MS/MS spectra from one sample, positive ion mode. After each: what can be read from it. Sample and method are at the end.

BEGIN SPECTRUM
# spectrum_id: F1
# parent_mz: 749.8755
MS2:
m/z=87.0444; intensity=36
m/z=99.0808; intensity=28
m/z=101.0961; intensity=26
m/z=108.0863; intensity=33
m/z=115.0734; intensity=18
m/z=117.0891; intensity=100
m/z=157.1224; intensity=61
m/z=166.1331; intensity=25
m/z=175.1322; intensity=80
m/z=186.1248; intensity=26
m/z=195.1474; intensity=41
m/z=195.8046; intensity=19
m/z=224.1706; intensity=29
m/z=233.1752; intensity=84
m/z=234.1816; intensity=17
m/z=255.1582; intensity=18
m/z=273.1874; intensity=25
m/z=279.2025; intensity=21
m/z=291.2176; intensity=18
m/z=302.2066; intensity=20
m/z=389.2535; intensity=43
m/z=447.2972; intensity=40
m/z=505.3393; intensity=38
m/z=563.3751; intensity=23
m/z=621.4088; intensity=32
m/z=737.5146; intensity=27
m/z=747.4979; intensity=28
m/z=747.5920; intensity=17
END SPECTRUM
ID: Small ions: 166.1331 C9H16N3+, 157.1224 C9H17O2+, 99.0808 C6H11O+, 87.0444 C4H7O2+. No formula scored well. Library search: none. Eluted at 9.2 min.

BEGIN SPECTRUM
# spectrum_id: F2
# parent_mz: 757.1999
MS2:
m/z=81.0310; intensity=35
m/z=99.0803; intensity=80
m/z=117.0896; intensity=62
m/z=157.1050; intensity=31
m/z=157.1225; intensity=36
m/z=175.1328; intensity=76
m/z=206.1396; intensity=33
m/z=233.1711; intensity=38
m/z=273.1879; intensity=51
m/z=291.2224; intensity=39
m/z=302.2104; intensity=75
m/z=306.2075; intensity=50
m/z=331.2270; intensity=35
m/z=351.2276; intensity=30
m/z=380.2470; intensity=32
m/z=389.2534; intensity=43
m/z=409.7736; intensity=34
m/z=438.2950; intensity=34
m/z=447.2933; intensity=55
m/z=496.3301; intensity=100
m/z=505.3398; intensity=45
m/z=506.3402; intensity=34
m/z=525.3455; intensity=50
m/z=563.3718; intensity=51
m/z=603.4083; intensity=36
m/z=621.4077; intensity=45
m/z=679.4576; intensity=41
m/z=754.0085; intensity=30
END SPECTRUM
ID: Small ions: 157.1225 C9H17O2+. No formula scored well. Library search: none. Eluted at 9.2 min.

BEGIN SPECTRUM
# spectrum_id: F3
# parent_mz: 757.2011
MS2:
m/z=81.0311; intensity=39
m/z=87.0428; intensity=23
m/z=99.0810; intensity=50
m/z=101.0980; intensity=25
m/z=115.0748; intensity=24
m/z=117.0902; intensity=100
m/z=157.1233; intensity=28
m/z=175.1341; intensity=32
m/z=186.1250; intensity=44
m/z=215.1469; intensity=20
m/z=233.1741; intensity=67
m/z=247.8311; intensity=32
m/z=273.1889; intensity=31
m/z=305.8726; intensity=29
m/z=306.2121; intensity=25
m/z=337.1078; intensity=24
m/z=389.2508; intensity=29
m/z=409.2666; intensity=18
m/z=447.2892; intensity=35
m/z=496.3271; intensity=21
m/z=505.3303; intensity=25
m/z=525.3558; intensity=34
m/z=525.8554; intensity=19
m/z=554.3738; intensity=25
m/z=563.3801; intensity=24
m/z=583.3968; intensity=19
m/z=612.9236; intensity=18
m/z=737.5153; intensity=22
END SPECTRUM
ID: Small ions: 157.1233 C9H17O2+, 99.0810 C6H11O+. No formula scored well. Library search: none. Eluted at 9.2 min.

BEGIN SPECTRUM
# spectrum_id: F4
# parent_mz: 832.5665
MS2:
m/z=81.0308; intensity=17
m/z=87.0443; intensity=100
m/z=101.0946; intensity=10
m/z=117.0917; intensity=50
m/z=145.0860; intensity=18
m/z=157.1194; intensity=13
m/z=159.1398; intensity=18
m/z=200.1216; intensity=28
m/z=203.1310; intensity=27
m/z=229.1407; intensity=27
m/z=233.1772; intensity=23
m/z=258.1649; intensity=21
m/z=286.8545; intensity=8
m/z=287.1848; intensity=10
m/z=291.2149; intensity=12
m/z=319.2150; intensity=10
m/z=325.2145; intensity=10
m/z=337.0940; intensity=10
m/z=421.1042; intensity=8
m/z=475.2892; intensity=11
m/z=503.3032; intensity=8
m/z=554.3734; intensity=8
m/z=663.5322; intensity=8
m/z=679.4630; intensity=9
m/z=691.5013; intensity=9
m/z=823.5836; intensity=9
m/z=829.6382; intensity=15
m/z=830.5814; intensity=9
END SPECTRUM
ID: Small ions: 117.0917 C6H13O2+, 87.0443 C4H7O2+. No formula scored well. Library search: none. Eluted at 9.2 min.

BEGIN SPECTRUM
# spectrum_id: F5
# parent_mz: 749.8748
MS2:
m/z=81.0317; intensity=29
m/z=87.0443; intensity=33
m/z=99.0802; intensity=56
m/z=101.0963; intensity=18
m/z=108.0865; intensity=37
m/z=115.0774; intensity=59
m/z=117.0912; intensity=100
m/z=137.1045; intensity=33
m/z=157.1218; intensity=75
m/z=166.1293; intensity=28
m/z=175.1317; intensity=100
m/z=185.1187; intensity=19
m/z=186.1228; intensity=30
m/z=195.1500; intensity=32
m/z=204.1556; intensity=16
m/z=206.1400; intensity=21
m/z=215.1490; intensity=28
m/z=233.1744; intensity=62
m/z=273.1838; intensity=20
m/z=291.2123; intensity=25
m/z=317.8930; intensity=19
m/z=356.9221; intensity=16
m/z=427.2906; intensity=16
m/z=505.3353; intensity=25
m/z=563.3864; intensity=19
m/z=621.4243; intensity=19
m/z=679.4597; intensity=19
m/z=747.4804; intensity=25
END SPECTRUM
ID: Small ions: 117.0912 C6H13O2+, 101.0963 C6H13O+, 87.0443 C4H7O2+. No formula scored well. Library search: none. Eluted at 9.2 min.

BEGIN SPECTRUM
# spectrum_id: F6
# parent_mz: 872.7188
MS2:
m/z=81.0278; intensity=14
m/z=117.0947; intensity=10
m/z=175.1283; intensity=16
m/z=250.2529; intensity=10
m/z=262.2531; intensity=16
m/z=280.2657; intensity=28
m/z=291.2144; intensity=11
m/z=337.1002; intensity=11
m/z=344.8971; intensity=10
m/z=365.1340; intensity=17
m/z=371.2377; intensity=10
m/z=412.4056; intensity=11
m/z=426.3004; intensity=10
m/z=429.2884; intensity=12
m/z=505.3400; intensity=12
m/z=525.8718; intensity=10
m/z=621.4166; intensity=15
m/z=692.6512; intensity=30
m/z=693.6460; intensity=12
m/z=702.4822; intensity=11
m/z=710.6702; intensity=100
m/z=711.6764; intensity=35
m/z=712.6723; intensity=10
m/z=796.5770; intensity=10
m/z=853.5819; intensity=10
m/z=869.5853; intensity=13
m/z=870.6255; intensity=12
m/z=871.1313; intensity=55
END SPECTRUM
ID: Best ion formula, uncertain: C50H98NO10+. Eluted at 9.2 min.

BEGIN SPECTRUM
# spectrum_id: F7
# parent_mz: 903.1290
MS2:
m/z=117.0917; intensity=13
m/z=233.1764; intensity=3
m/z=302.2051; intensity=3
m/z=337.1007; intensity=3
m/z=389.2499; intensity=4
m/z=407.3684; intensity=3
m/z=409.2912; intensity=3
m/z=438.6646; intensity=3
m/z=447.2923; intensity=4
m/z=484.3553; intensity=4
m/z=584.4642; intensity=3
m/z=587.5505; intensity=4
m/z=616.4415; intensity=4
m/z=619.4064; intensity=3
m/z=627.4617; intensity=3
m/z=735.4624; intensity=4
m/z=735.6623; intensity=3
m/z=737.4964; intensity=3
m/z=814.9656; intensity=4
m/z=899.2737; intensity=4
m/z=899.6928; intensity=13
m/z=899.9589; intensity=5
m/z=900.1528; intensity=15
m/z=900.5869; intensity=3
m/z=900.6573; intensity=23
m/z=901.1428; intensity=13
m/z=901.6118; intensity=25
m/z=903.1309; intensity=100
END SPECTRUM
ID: Small ions: 117.0917 C6H13O2+. No formula scored well. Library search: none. Eluted at 9.3 min.

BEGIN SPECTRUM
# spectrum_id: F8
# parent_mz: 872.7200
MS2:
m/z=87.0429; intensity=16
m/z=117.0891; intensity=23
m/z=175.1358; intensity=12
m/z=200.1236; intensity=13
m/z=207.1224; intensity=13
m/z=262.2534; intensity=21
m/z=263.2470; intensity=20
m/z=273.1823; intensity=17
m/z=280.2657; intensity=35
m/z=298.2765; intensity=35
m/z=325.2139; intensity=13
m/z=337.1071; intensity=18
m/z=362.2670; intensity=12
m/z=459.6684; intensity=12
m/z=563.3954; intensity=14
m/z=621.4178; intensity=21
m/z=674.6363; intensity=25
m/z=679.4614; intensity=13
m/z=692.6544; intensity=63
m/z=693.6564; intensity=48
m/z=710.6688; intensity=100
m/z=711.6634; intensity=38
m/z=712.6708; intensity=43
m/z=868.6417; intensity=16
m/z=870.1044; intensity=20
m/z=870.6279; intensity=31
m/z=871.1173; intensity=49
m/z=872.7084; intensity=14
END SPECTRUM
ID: C50H98NO10+; most likely C50H97NO10 as [M+H]+. No structure assigned. Eluted at 9.3 min.

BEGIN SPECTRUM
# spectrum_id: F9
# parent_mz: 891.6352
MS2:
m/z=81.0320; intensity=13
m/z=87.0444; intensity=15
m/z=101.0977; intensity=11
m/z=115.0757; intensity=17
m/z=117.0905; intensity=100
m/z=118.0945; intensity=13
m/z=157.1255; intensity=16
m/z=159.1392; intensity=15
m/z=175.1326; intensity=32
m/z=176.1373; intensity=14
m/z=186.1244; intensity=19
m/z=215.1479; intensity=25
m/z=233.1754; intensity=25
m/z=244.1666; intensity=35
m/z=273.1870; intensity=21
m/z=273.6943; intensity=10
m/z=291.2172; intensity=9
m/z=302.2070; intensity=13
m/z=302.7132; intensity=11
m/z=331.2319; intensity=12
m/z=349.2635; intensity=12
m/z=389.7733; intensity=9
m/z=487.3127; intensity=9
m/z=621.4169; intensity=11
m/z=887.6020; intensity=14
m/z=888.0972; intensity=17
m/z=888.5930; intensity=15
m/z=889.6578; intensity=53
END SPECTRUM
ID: Small ions: 115.0757 C6H11O2+, 87.0444 C4H7O2+. No formula scored well. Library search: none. Eluted at 9.3 min.

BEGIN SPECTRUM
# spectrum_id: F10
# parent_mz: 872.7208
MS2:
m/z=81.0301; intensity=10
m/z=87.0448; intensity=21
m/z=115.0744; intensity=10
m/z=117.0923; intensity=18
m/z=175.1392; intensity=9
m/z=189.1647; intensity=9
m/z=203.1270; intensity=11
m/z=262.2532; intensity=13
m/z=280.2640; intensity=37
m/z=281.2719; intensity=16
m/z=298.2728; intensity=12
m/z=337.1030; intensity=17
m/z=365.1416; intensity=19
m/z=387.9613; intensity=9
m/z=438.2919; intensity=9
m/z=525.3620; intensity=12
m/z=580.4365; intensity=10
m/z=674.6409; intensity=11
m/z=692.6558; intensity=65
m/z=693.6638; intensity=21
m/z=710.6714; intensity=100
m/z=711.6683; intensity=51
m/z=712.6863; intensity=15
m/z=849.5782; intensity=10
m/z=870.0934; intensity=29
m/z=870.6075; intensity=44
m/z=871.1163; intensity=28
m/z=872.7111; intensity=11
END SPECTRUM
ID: Best ion formula, uncertain: C50H98NO10+. Eluted at 9.3 min.

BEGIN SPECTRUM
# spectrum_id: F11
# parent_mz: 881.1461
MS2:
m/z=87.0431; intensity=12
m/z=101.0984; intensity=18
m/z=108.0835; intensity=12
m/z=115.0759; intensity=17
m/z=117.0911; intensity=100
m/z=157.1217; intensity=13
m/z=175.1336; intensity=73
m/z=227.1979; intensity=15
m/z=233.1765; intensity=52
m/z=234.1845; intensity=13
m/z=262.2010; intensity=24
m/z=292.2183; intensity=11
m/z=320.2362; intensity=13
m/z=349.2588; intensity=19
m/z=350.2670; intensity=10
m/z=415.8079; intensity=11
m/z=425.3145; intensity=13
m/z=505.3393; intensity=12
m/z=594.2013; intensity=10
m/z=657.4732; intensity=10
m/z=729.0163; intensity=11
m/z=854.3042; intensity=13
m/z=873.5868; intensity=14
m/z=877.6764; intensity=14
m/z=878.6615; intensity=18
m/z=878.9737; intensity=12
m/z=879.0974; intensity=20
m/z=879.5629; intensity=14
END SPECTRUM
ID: Small ions: 117.0911 C6H13O2+, 115.0759 C6H11O2+, 87.0431 C4H7O2+. No formula scored well. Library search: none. Eluted at 9.3 min.

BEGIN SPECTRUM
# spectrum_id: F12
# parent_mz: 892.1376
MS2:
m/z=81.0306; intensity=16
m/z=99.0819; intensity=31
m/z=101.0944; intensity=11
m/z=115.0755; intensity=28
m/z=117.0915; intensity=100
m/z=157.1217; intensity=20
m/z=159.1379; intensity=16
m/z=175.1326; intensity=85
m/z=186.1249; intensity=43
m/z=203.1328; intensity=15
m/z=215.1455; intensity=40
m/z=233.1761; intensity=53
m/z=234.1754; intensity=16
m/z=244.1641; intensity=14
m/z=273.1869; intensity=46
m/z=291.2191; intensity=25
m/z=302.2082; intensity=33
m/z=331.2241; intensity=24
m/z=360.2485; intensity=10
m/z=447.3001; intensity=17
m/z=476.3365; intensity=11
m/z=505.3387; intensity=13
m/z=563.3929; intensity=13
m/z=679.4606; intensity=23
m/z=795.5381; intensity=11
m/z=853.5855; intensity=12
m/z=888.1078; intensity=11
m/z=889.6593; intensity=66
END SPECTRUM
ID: Small ions: 117.0915 C6H13O2+, 115.0755 C6H11O2+. No formula scored well. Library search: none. Eluted at 9.3 min.

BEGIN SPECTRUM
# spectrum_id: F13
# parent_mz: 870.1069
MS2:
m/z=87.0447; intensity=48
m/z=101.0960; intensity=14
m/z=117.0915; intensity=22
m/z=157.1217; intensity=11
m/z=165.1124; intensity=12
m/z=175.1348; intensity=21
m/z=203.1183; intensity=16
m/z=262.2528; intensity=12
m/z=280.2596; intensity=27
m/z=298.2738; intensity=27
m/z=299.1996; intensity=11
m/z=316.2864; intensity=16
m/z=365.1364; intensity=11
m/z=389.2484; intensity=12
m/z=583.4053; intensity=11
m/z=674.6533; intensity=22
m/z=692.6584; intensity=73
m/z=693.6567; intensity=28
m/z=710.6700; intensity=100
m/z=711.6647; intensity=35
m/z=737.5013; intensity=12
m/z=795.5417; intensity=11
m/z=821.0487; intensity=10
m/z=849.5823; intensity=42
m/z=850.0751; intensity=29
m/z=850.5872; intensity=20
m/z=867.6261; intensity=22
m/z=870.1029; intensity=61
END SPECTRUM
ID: Small ions: 117.0915 C6H13O2+, 87.0447 C4H7O2+. No formula scored well. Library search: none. Eluted at 9.3 min.

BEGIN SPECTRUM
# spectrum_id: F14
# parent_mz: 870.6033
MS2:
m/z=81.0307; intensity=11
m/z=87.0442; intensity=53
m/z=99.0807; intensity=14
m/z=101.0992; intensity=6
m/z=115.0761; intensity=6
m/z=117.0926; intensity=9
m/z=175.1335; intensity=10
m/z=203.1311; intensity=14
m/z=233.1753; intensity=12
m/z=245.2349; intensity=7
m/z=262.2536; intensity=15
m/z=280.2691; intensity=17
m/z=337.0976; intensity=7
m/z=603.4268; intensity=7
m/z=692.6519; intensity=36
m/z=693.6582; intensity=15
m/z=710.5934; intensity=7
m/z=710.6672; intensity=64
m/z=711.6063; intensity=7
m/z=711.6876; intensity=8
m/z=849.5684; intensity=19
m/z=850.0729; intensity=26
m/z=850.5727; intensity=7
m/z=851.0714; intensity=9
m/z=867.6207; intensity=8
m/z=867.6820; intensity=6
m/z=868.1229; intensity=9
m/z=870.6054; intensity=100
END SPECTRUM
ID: Small ions: 115.0761 C6H11O2+, 99.0807 C6H11O+, 87.0442 C4H7O2+. No formula scored well. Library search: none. Eluted at 9.3 min.

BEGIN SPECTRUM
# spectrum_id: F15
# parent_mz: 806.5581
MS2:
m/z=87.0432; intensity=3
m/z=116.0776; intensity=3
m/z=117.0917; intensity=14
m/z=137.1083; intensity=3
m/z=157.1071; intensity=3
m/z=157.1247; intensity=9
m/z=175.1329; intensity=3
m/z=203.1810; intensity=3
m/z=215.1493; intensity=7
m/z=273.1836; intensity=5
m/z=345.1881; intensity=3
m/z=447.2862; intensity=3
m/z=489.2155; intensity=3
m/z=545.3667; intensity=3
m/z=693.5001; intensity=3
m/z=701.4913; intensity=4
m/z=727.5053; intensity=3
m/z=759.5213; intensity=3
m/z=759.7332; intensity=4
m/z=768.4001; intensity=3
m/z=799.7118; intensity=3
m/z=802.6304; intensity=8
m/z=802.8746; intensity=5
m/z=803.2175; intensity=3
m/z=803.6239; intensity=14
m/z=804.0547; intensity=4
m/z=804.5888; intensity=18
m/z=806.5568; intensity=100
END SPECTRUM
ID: Small ions: 117.0917 C6H13O2+, 87.0432 C4H7O2+. No formula scored well. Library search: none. Eluted at 9.5 min.

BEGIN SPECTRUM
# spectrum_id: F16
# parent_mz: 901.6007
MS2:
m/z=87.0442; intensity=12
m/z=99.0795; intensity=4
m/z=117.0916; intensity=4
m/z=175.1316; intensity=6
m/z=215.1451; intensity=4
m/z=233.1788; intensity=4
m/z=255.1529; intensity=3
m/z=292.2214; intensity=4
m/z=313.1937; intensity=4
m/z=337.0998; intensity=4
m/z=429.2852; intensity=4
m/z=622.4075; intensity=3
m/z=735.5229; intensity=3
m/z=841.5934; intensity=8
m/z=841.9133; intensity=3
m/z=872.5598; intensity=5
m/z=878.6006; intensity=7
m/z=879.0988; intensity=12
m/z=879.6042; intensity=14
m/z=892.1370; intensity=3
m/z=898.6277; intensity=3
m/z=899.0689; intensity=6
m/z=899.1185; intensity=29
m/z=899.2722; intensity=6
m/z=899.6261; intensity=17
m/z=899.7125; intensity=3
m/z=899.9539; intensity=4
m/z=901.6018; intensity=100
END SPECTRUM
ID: Small ions: 117.0916 C6H13O2+, 87.0442 C4H7O2+. No formula scored well. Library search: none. Eluted at 9.5 min.

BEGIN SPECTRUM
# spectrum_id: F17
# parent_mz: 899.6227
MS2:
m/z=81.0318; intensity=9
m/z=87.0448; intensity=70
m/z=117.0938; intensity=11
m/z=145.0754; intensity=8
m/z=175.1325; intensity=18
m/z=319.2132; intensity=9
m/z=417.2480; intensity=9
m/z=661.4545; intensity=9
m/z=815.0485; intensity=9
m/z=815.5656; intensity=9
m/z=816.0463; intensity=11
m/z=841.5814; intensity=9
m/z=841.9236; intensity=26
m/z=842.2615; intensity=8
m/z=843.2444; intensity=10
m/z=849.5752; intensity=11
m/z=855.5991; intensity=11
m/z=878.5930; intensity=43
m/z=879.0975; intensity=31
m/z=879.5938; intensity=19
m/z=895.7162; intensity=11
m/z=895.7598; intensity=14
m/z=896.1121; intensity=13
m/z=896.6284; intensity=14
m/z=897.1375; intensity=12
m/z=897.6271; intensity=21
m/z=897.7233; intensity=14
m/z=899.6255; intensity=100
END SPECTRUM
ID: Small ions: 145.0754 C9H9N2+, 87.0448 C4H7O2+. No formula scored well. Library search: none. Eluted at 9.5 min.

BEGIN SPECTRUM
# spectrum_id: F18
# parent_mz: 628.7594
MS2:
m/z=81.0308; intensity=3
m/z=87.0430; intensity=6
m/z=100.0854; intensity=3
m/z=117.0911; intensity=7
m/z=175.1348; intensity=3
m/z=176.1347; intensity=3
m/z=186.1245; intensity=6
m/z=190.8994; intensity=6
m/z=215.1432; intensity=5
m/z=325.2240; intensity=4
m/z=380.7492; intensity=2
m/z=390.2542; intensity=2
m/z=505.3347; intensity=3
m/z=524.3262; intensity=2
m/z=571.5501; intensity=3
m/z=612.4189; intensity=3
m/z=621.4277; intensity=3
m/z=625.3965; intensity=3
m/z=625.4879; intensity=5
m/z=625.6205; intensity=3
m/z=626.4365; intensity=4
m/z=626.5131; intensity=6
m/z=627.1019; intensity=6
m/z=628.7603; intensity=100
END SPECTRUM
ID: Reads as inorganic or metal-containing ion. A better scan would help confirm this. Eluted at 9.5 min.

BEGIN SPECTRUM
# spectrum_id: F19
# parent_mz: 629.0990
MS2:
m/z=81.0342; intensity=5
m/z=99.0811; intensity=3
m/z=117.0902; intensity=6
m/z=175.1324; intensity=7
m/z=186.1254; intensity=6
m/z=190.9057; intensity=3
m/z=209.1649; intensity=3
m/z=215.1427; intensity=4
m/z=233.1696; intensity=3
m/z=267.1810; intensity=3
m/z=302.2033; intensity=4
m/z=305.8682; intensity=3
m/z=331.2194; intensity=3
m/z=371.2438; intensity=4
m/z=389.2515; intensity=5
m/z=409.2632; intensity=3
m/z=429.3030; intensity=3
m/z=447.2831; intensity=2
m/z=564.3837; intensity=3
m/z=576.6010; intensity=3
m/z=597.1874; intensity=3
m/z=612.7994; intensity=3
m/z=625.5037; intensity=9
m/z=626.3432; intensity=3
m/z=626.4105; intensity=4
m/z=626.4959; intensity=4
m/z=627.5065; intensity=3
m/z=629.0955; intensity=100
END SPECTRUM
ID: Reads as inorganic or metal-containing ion. A better scan would help confirm this. Eluted at 9.5 min.

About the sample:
Acquired on: maXis
Study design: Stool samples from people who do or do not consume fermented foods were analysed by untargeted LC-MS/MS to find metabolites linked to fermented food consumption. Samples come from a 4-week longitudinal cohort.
Run type: blank
Study: Danone fermentation study
